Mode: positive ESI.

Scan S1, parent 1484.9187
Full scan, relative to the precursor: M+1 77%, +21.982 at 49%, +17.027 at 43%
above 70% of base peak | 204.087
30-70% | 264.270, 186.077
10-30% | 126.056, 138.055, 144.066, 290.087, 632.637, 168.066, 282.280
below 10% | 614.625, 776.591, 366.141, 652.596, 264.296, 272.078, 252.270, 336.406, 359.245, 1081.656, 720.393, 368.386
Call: [M+H]+ of C73H133N3O27; a weak lead is CCCCCCCCCCCCCC=CC(O)C(COC1OC(CO)C(OC2OC(CO)C(OC3OC(CO)C(O)C(O)C3NC(C)=O)C(OC3(C(=O)O)CC(O)C(NC(=O)CO)C(C(O)C(O)CO)O3)C2O)C(O)C1O)NC(=O)CCCCCCCCCCCCCCCCCCCCCCC or something close to it. Likely class: Sphingolipids. (p = 0.55). It comes off at 902 s. Collision energy 27.5.
Peaks:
  m/z 366.141 C14H24NO10+
  m/z 290.087 C11H16NO8+
  m/z 282.280 C18H36NO+
  m/z 272.078 C11H14NO7+
  m/z 264.270 C18H34N+
  m/z 252.270 C17H34N+
  m/z 204.087 C8H14NO5+
  m/z 186.077 C8H12NO4+
  m/z 168.066 C8H10NO3+
  m/z 144.066 C6H10NO3+
  m/z 138.055 C7H8NO2+
  m/z 126.056 C6H8NO2+
Ranked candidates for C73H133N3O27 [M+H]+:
  CCCCCCCCCCCCCC=CC(O)C(COC1OC(CO)C(OC2OC(CO)C(OC3OC(CO)C(O)C(O)C3NC(C)=O)C(OC3(C(=O)O)CC(O)C(NC(=O)CO)C(C(O)C(O)CO)O3)C2O)C(O)C1O)NC(=O)CCCCCCCCCCCCCCCCCCCCCCC 55%
  none of these 45%

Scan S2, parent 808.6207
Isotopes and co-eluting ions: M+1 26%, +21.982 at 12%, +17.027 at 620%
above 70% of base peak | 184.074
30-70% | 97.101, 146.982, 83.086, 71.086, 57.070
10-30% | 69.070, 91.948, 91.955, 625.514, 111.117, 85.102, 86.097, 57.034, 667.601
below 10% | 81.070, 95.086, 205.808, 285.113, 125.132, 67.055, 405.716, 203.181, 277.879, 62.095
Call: Best ion formula, uncertain: C47H87NO7P+. The call may need more than this one scan. (p = 0.68). It comes off at 897 s. Collision energy 27.5.
Peaks:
  m/z 667.601 C45H79O3+
  m/z 625.514 C34H74O7P+
  m/z 203.181 C15H23+
  m/z 184.074 C5H15NO4P+
  m/z 125.132 C9H17+
  m/z 111.117 C8H15+
  m/z 97.101 C7H13+
  m/z 95.086 C7H11+
  m/z 86.097 C5H12N+
  m/z 85.102 C6H13+
  m/z 83.086 C6H11+
  m/z 81.070 C6H9+
  m/z 71.086 C5H11+
  m/z 69.070 C5H9+
  m/z 67.055 C5H7+
  m/z 57.070 C4H9+
  m/z 57.034 C3H5O+

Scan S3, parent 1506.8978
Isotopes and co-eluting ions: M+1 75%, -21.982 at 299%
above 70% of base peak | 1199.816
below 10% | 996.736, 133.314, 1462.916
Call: [M+Na]+ of C73H133N3O27; a weak lead is CCCCCCCCCCCCCC=CC(O)C(COC1OC(CO)C(OC2OC(CO)C(OC3OC(CO)C(O)C(O)C3NC(C)=O)C(OC3(C(=O)O)CC(O)C(NC(=O)CO)C(C(O)C(O)CO)O3)C2O)C(O)C1O)NC(=O)CCCCCCCCCCCCCCCCCCCCCCC or something close to it. (p = 0.51). It comes off at 893 s. Collision energy 27.5.
Peaks:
  m/z 1462.916 C72H133N3NaO25+ (CO2 lost)
Ranked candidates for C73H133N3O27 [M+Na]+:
  CCCCCCCCCCCCCC=CC(O)C(COC1OC(CO)C(OC2OC(CO)C(OC3OC(CO)C(O)C(O)C3NC(C)=O)C(OC3(C(=O)O)CC(O)C(NC(=O)CO)C(C(O)C(O)CO)O3)C2O)C(O)C1O)NC(=O)CCCCCCCCCCCCCCCCCCCCCCC 21%
  none of these 79%

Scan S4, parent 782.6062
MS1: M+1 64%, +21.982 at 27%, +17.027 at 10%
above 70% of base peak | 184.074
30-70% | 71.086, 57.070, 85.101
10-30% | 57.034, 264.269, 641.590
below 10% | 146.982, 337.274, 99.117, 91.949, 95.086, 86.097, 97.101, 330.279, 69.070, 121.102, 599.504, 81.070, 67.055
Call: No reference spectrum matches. Formula: undetermined. Mass differences fit C2H8NO4P to 641.590. By mass alone: 99.117 C7H15+, 95.086 C7H11+, 85.101 C6H13+, 71.086 C5H11+, 57.070 C4H9+, 57.034 C3H5O+. It comes off at 902 s. Collision energy 27.5.

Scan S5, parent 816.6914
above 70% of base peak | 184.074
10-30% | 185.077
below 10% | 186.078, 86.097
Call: Best ion formula, uncertain: C46H95N3O6P+. This ion alone may not settle the call. (p = 0.60) The spectrum may be mixed. It comes off at 896 s. Collision energy 27.5.
Peaks:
  m/z 184.074 C5H15NO4P+
  m/z 86.097 C5H12N+

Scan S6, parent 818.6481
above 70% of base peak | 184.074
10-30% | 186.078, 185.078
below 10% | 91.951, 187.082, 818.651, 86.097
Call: Probably PC 38:1, C46H90NO8P, as [M+H]+. The selected precursor is its M+2 isotope peak. (p = 0.74). It comes off at 890 s. Collision energy 27.5.

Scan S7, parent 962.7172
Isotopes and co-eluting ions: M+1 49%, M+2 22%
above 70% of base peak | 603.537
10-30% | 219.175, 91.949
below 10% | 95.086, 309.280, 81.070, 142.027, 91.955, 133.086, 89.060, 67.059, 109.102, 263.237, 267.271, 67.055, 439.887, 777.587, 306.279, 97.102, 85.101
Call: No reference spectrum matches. Formula: undetermined. By mass alone: 109.102 C8H13+, 95.086 C7H11+, 89.060 C4H9O2+, 81.070 C6H9+. It comes off at 893 s. Collision energy 27.5.

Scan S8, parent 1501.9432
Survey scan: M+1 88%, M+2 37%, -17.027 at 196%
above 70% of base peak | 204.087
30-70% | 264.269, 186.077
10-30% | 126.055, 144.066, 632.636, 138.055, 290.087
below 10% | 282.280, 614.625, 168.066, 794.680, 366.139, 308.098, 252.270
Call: C73H137N4O27+; most likely C73H133N3O27 as [M+NH4]+. No structure assigned. This ion alone may not settle the call. (p = 0.72). It comes off at 893 s. Collision energy 27.5.
Peaks:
  m/z 290.087 C11H16NO8+
  m/z 282.280 C18H36NO+
  m/z 264.269 C18H34N+
  m/z 204.087 C8H14NO5+
  m/z 186.077 C8H12NO4+
  m/z 168.066 C8H10NO3+
  m/z 144.066 C6H10NO3+
  m/z 138.055 C7H8NO2+
  m/z 126.055 C6H8NO2+

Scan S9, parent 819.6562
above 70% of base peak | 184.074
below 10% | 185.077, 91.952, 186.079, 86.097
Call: C45H92N2O8P+; most likely C45H88NO8P as [M+NH4]+. No structure assigned. (p = 0.74) The spectrum may be mixed. It comes off at 902 s. Collision energy 27.5.
Peaks:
  m/z 184.074 C5H15NO4P+

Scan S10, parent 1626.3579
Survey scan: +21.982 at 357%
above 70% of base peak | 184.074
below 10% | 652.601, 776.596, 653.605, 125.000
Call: [2M+H]+ of SM 42:2;O2, C47H93N2O6P. This ion alone may not settle the call. (p = 0.93). It comes off at 896 s. Collision energy 27.5.
Peaks:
  m/z 184.074 C5H15NO4P+

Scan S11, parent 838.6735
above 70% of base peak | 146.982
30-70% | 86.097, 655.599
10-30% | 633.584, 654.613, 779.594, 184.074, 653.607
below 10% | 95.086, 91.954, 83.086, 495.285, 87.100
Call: Best ion formula, uncertain: C46H94N3NaO6P+. This ion alone may not settle the call. (p = 0.80) The spectrum may be mixed. It comes off at 899 s. Collision energy 27.5.
Peaks:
  m/z 146.982 C2H5NaO4P+
  m/z 95.086 C7H11+
  m/z 86.097 C5H12N+

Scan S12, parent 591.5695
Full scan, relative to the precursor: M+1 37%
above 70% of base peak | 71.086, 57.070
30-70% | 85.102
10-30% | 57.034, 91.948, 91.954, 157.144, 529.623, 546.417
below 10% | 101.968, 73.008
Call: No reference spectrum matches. Tentative formulas, best first: C39H75O3+ (62% of fragment height). Assuming C39H75O3+: peaks explained: 85.102 C6H13+, 71.086 C5H11+, 57.070 C4H9+, 57.034 C3H5O+. It comes off at 893 s. Collision energy 27.5.

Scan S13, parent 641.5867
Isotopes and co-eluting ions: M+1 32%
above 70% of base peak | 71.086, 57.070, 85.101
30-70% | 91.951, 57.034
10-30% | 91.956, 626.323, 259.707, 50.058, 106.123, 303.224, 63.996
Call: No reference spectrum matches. Tentative formulas, best first: C43H77O3+ (50% of fragment height). By mass alone: 85.101 C6H13+, 71.086 C5H11+, 57.070 C4H9+, 57.034 C3H5O+. It comes off at 902 s. Collision energy 27.5.

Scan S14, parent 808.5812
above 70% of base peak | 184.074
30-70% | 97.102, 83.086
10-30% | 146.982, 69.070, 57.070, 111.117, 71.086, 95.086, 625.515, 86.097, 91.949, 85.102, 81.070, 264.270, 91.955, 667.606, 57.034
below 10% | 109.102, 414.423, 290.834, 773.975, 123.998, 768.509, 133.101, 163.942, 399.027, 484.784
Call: Best ion formula, uncertain: C46H83NO8P+. A better scan would help confirm this. (p = 0.79) The spectrum may be mixed. It comes off at 893 s. Collision energy 27.5.
Peaks:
  m/z 667.606 C45H79O3+
  m/z 264.270 C18H34N+
  m/z 184.074 C5H15NO4P+
  m/z 133.101 C10H13+
  m/z 111.117 C8H15+
  m/z 109.102 C8H13+
  m/z 97.102 C7H13+
  m/z 95.086 C7H11+
  m/z 86.097 C5H12N+
  m/z 85.102 C6H13+
  m/z 83.086 C6H11+
  m/z 81.070 C6H9+
  m/z 71.086 C5H11+
  m/z 69.070 C5H9+
  m/z 57.070 C4H9+
  m/z 57.034 C3H5O+

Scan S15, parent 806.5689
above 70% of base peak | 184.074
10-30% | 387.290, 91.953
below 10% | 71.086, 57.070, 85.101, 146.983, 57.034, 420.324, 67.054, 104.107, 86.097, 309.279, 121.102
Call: C46H81NO8P+; most likely C46H80NO8P as [M+H]+. No structure assigned. A better scan would help confirm this. (p = 0.90) The spectrum may be mixed. It comes off at 893 s. Collision energy 27.5.
Peaks:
  m/z 387.290 C25H39O3+
  m/z 184.074 C5H15NO4P+
  m/z 85.101 C6H13+
  m/z 71.086 C5H11+
  m/z 67.054 C5H7+
  m/z 57.070 C4H9+
  m/z 57.034 C3H5O+

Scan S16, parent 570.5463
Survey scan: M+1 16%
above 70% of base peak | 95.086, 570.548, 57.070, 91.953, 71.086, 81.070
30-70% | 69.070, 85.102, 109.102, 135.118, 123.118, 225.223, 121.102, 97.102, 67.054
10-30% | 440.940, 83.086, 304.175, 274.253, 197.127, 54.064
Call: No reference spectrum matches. Formula: undetermined. By mass alone: 135.118 C10H15+, 123.118 C9H15+, 121.102 C9H13+, 109.102 C8H13+, 97.102 C7H13+, 95.086 C7H11+, 85.102 C6H13+, 83.086 C6H11+, 81.070 C6H9+, 71.086 C5H11+, 69.070 C5H9+, 67.054 C5H7+, 57.070 C4H9+. It comes off at 900 s. Collision energy 27.5.

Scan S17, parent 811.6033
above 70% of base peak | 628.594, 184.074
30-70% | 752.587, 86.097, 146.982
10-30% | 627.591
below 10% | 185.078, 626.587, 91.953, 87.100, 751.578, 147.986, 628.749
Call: Probably PC 38:4, C46H84NO8P, as [M+H]+. The selected precursor is its M+1 isotope peak. (p = 0.85) The spectrum may be mixed. It comes off at 900 s. Collision energy 27.5.

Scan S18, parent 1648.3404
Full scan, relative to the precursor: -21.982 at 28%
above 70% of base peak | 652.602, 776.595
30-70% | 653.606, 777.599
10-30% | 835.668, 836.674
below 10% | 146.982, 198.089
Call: Ion formula C94H186N4NaO12P2+; adduct and structure open. This ion alone may not settle the call. Much of the strong signal is not assigned to this ion. It comes off at 896 s. Collision energy 27.5.

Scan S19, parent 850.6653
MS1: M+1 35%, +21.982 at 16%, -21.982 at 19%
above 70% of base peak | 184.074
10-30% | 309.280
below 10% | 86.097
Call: Probably PC O-42:5, C50H92NO7P, as [M+H]+. (p = 0.86). It comes off at 899 s. Collision energy 27.5.
Peaks:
  m/z 309.280 C20H37O2+
  m/z 184.074 C5H15NO4P+
  m/z 86.097 C5H12N+

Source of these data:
Organism or sample type: Mus musculus
Mass spectrometer: Thermo Q Exactive Orbitrap
This injection: material: blood plasma; medium: control diet; treatment: vehicle; sample source: Plasma; diet: ctrl; chromatography: Reversed phase; Thermo Acclaim C30 (150 x 2.1mm,3um)
Study: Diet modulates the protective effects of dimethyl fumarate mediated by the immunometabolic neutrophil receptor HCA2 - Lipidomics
